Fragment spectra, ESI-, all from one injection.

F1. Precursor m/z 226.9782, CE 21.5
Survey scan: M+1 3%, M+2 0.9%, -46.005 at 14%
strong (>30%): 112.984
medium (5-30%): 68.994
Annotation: Reads as inorganic or metal-containing ion. Estimated probability 0.65. RT = 2035 s

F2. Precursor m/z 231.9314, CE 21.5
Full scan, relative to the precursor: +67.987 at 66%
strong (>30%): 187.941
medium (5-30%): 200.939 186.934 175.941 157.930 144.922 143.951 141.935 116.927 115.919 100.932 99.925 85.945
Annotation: Reads as inorganic or metal-containing ion. Estimated probability 0.80. RT = 2035 s

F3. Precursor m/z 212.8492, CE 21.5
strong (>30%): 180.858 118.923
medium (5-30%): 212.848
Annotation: Reads as inorganic or metal-containing ion. Estimated probability 0.80. The spectrum may be mixed. RT = 2036 s

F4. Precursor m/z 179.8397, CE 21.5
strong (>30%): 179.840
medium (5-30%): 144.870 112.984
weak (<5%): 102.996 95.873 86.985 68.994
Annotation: Reads as inorganic or metal-containing ion. Estimated probability 0.80. RT = 2036 s

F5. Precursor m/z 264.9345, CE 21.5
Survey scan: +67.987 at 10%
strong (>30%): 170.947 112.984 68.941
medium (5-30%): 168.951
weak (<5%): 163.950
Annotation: Reads as inorganic or metal-containing ion. Estimated probability 0.80. RT = 2036 s

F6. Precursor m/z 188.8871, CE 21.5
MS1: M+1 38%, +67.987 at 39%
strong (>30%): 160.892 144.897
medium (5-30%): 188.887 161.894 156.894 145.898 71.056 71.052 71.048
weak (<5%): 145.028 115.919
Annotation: Reads as inorganic or metal-containing ion. Estimated probability 0.80. RT = 2037 s

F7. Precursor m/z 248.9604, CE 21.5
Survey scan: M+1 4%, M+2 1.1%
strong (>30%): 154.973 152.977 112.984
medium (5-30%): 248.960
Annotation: Reads as inorganic or metal-containing ion. Estimated probability 0.80. RT = 2037 s

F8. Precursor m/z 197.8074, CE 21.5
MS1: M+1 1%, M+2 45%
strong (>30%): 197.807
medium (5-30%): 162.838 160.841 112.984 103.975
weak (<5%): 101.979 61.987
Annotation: Reads as inorganic or metal-containing ion. Estimated probability 0.80. RT = 2037 s

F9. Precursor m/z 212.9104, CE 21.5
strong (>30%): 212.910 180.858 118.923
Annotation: Reads as inorganic or metal-containing ion. Estimated probability 0.80. The spectrum may be mixed. RT = 2037 s

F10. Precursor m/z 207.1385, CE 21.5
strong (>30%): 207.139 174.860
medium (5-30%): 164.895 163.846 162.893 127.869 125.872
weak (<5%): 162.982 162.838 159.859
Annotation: Reads as inorganic or metal-containing ion. Estimated probability 0.80. The spectrum may be mixed. RT = 2037 s

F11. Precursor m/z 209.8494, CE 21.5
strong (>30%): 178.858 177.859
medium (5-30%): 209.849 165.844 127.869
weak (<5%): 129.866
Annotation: Reads as inorganic or metal-containing ion. Estimated probability 0.80. RT = 2037 s

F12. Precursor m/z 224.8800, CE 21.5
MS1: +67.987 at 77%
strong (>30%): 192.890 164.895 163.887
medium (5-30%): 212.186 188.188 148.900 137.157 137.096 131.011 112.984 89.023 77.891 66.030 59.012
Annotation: Reads as inorganic or metal-containing ion. Estimated probability 0.80. RT = 2037 s

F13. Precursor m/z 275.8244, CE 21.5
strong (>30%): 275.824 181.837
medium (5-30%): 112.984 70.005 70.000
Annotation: Reads as inorganic or metal-containing ion. Estimated probability 0.80. RT = 2038 s

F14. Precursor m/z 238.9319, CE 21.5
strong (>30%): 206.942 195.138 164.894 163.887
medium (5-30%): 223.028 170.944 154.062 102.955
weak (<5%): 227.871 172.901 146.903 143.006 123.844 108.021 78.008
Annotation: Reads as inorganic or metal-containing ion. Estimated probability 0.80. The spectrum may be mixed. RT = 2038 s

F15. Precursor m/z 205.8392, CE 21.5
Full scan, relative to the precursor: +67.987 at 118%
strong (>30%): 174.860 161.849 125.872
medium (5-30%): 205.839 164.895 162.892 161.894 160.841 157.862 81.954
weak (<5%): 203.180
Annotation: Reads as inorganic or metal-containing ion. Estimated probability 0.80. RT = 2038 s

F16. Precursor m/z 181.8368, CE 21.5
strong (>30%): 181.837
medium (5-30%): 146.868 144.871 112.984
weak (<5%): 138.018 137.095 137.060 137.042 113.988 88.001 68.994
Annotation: Reads as inorganic or metal-containing ion. Estimated probability 0.80. RT = 2038 s

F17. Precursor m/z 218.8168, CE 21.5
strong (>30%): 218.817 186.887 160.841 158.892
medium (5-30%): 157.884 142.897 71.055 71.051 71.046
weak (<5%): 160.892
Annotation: Reads as inorganic or metal-containing ion. Estimated probability 0.80. The spectrum may be mixed. RT = 2038 s

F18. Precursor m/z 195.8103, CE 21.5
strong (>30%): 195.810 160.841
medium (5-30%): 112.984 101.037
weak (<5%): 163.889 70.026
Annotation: Reads as inorganic or metal-containing ion. Estimated probability 0.80. RT = 2039 s

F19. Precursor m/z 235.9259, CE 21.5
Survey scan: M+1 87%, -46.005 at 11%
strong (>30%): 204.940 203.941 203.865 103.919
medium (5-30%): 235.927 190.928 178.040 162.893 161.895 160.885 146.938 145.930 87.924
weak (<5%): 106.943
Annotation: Reads as inorganic or metal-containing ion. Estimated probability 0.80. RT = 2039 s

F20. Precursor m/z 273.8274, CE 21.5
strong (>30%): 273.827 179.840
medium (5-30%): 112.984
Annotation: Reads as inorganic or metal-containing ion. Estimated probability 0.65. RT = 2039 s

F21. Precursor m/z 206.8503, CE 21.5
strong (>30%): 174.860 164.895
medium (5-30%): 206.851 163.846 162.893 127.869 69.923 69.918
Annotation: Reads as inorganic or metal-containing ion. Estimated probability 0.80. The spectrum may be mixed. RT = 2039 s

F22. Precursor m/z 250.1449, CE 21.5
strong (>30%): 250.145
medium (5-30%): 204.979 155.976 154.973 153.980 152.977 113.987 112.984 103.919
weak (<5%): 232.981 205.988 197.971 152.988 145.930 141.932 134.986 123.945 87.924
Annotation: Reads as inorganic or metal-containing ion. Estimated probability 0.80. The spectrum may be mixed. RT = 2039 s

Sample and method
Organism or sample type: Solanum lycopersicum
MS platform: Thermo Q Exactive Plus Orbitrap
Method: C30 reversed phase, negative mode
Material: roots
Extract: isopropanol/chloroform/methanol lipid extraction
Treatment: control (no waterlogging)
Strain: Moneymaker
Run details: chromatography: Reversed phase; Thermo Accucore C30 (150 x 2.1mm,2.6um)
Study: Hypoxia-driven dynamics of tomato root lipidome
